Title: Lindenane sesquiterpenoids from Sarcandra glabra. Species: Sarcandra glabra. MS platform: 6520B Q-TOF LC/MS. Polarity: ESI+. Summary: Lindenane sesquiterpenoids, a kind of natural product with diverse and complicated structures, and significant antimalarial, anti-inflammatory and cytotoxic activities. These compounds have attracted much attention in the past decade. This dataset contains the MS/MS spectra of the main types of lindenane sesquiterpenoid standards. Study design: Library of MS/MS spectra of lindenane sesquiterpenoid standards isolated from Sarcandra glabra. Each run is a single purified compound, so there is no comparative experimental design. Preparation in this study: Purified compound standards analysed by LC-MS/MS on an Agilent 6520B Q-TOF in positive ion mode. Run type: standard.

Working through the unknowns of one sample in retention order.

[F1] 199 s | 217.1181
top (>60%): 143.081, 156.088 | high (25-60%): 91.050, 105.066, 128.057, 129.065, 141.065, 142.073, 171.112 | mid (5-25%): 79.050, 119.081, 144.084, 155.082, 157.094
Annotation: Ion formula probably C12H18NaO2+. The call may need more than this one scan. Much of the strong signal is not assigned to this ion.

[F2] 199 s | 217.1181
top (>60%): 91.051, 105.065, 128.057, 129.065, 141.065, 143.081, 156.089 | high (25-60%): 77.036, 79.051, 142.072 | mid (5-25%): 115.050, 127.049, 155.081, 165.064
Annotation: Ion formula probably C12H18NaO2+. The call may need more than this one scan. Much of the strong signal is not assigned to this ion.

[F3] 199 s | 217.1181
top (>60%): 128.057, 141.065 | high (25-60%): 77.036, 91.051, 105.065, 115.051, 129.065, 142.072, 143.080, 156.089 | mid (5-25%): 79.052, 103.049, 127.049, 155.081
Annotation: Ion formula probably C12H18NaO2+. The call may need more than this one scan. Much of the strong signal is not assigned to this ion.

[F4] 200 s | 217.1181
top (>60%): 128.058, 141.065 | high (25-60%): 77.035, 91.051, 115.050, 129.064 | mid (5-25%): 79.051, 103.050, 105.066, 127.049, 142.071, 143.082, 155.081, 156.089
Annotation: Ion formula probably C12H18NaO2+. The call may need more than this one scan. Much of the strong signal is not assigned to this ion.

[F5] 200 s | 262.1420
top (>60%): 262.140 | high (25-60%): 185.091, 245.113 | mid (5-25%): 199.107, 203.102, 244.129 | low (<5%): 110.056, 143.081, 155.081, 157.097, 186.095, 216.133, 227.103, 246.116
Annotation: Ion formula probably C10H20N3O5+.
Peak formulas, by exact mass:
262.140 = C10H20N3O5+ precursor
245.113 = C10H17N2O5+ (loss of NH3)
244.129 = C10H18N3O4+ (loss of H2O)
227.103 = C10H15N2O4+ (loss of H2O + NH3)
216.133 = C9H18N3O3+ (loss of CH2O2)
203.102 = C8H15N2O4+ (loss of C2H5NO)
199.107 = C9H15N2O3+ (loss of CH5NO2)
185.091 = C8H13N2O3+ (loss of C2H7NO2)
157.097 = C7H13N2O2+
155.081 = C7H11N2O2+
143.081 = C6H11N2O2+

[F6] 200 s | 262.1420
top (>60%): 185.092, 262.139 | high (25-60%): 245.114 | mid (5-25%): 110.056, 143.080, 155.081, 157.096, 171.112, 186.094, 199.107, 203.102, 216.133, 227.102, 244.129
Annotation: Ion formula probably C10H20N3O5+.
Peak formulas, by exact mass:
262.139 = C10H20N3O5+ precursor
245.114 = C10H17N2O5+ (loss of NH3)
244.129 = C10H18N3O4+ (loss of H2O)
227.102 = C10H15N2O4+ (loss of H2O + NH3)
216.133 = C9H18N3O3+ (loss of CH2O2)
203.102 = C8H15N2O4+ (loss of C2H5NO)
199.107 = C9H15N2O3+ (loss of CH5NO2)
185.092 = C8H13N2O3+ (loss of C2H7NO2)
171.112 = C8H15N2O2+ (loss of C2H5NO3)
157.096 = C7H13N2O2+
155.081 = C7H11N2O2+
143.080 = C6H11N2O2+

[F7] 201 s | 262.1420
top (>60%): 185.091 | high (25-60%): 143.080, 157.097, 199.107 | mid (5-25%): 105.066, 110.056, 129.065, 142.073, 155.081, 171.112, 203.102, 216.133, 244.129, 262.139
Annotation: Ion formula probably C10H20N3O5+.
Peak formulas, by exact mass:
262.139 = C10H20N3O5+ precursor
244.129 = C10H18N3O4+ (loss of H2O)
216.133 = C9H18N3O3+ (loss of CH2O2)
203.102 = C8H15N2O4+ (loss of C2H5NO)
199.107 = C9H15N2O3+ (loss of CH5NO2)
185.091 = C8H13N2O3+ (loss of C2H7NO2)
171.112 = C8H15N2O2+ (loss of C2H5NO3)
157.097 = C7H13N2O2+
155.081 = C7H11N2O2+
143.080 = C6H11N2O2+
129.065 = C5H9N2O2+
105.066 = C3H9N2O2+

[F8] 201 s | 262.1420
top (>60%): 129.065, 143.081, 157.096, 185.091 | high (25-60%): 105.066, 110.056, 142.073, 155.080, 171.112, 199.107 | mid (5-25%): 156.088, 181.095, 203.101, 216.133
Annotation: No formula scored well. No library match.

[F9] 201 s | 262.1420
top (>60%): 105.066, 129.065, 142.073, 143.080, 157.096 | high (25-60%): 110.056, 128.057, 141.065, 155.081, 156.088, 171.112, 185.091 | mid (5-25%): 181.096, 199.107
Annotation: No formula scored well. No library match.

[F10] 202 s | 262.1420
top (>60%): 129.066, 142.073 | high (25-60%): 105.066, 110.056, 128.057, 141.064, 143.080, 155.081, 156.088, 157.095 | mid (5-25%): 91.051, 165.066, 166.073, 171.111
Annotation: No formula scored well. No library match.

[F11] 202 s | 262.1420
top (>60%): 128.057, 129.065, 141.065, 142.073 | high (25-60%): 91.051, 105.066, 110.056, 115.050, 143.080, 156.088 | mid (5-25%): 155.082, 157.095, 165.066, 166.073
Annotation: No formula scored well. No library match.

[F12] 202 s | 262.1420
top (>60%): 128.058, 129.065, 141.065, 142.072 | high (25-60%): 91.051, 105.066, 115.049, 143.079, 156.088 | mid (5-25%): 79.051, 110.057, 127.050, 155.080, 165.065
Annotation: No formula scored well. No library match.

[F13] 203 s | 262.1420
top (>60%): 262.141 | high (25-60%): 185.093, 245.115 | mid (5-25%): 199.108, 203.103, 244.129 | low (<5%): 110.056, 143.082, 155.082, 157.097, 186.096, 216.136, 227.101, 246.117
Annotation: Ion formula probably C10H20N3O5+.
Peak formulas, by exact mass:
262.141 = C10H20N3O5+ precursor
245.115 = C10H17N2O5+ (loss of NH3)
244.129 = C10H18N3O4+ (loss of H2O)
227.101 = C10H15N2O4+ (loss of H2O + NH3)
216.136 = C9H18N3O3+ (loss of CH2O2)
203.103 = C8H15N2O4+ (loss of C2H5NO)
199.108 = C9H15N2O3+ (loss of CH5NO2)
185.093 = C8H13N2O3+ (loss of C2H7NO2)
157.097 = C7H13N2O2+
155.082 = C7H11N2O2+
143.082 = C6H11N2O2+

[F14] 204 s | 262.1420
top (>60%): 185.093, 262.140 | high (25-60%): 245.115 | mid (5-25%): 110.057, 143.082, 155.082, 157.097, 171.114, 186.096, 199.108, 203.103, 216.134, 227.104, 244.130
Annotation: Ion formula probably C10H20N3O5+.
Peak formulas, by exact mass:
262.140 = C10H20N3O5+ precursor
245.115 = C10H17N2O5+ (loss of NH3)
244.130 = C10H18N3O4+ (loss of H2O)
227.104 = C10H15N2O4+ (loss of H2O + NH3)
216.134 = C9H18N3O3+ (loss of CH2O2)
203.103 = C8H15N2O4+ (loss of C2H5NO)
199.108 = C9H15N2O3+ (loss of CH5NO2)
185.093 = C8H13N2O3+ (loss of C2H7NO2)
171.114 = C8H15N2O2+ (loss of C2H5NO3)
157.097 = C7H13N2O2+
155.082 = C7H11N2O2+
143.082 = C6H11N2O2+

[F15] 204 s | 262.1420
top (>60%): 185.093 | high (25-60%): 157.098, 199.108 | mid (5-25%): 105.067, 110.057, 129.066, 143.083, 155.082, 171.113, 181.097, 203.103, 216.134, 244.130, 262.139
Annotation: Ion formula probably C10H20N3O5+.
Peak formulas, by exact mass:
262.139 = C10H20N3O5+ precursor
244.130 = C10H18N3O4+ (loss of H2O)
216.134 = C9H18N3O3+ (loss of CH2O2)
203.103 = C8H15N2O4+ (loss of C2H5NO)
199.108 = C9H15N2O3+ (loss of CH5NO2)
185.093 = C8H13N2O3+ (loss of C2H7NO2)
181.097 = C9H13N2O2+ (loss of CH7NO3)
171.113 = C8H15N2O2+ (loss of C2H5NO3)
157.098 = C7H13N2O2+
155.082 = C7H11N2O2+
143.083 = C6H11N2O2+
129.066 = C5H9N2O2+
105.067 = C3H9N2O2+

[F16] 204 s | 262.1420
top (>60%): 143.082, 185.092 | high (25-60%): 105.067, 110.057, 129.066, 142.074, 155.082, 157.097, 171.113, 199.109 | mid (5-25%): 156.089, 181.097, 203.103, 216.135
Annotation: No formula scored well. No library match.

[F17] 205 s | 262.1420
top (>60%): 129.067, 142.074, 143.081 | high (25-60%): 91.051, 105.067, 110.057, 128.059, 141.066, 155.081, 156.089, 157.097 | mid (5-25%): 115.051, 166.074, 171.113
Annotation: No formula scored well. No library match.

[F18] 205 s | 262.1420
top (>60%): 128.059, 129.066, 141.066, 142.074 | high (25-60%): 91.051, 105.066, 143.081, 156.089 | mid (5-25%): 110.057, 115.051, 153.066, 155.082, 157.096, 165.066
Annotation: No formula scored well. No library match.

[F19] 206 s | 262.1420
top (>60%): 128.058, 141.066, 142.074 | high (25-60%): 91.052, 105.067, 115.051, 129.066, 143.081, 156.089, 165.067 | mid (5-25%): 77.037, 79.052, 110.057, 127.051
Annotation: No formula scored well. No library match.

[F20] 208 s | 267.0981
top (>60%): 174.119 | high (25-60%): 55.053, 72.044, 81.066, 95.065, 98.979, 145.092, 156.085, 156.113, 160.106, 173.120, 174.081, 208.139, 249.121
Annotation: Low-mass fragments fit 72.044 C3H6NO+. No formula scored well. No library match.

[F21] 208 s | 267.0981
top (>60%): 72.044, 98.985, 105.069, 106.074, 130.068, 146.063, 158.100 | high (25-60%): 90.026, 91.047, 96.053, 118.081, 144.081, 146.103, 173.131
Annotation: Low-mass fragments fit 72.044 C3H6NO+. No formula scored well. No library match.

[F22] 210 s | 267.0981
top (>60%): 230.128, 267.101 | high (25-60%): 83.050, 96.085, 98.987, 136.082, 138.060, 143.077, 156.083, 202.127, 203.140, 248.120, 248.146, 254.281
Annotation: Low-mass fragments fit 83.050 C5H7O+. No formula scored well. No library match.

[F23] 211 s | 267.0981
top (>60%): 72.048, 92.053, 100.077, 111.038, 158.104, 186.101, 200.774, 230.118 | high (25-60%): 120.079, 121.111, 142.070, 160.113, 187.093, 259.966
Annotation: No formula scored well. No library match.

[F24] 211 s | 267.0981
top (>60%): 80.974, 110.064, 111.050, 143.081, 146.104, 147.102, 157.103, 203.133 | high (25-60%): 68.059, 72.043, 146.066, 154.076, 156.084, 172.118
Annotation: Low-mass fragments fit 147.102 C7H15O3+, 143.081 C6H11N2O2+. No formula scored well. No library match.

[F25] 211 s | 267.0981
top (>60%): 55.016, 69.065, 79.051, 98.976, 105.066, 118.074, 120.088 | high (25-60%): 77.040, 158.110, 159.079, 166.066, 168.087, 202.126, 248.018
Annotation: No formula scored well. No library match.

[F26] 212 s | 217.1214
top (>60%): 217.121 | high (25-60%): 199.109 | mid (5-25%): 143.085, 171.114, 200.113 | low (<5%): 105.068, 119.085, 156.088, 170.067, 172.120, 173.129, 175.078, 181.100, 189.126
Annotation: Ion C14H17O2+, likely [M+H]+ of C14H16O2; structure open.

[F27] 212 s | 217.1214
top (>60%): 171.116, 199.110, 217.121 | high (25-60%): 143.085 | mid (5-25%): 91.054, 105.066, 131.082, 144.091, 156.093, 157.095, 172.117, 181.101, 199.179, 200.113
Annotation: Ion C14H17O2+, likely [M+H]+ of C14H16O2; structure open.
Peak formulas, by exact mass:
217.121 = C14H17O2+ precursor
199.110 = C14H15O+ (loss of H2O)
181.101 = C14H13+ (loss of 2 H2O)
171.116 = C13H15+ (loss of CH2O2)
156.093 = C12H12+•
143.085 = C11H11+ (loss of C3H6O2)
91.054 = C7H7+
Candidates, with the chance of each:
Acylfulvene, CC1=CC2=C(C)C3(CC3)C(C)(O)C(=O)C2=C1 as [M+H]+, p=10%
C=C1C(=O)OC2CC3(C)C4CC4CC3C(O)C12 as [M+H-H2O]+, p=5%
5,5-dimethyl-3-methylidene-6-phenyloxan-2-one, C=C1CC(C)(C)C(c2ccccc2)OC1=O as [M+H]+, p=3%
something else, p=82%

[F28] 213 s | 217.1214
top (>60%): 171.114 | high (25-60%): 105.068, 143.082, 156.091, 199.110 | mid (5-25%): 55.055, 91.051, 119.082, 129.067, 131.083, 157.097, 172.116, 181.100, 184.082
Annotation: The ion is C14H17O2+.

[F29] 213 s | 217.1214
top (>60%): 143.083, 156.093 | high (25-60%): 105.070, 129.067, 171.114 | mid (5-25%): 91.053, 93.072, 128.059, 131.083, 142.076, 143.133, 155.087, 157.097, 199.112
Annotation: The ion is C14H17O2+. A better scan would help confirm this. Much of the strong signal is not assigned to this ion.
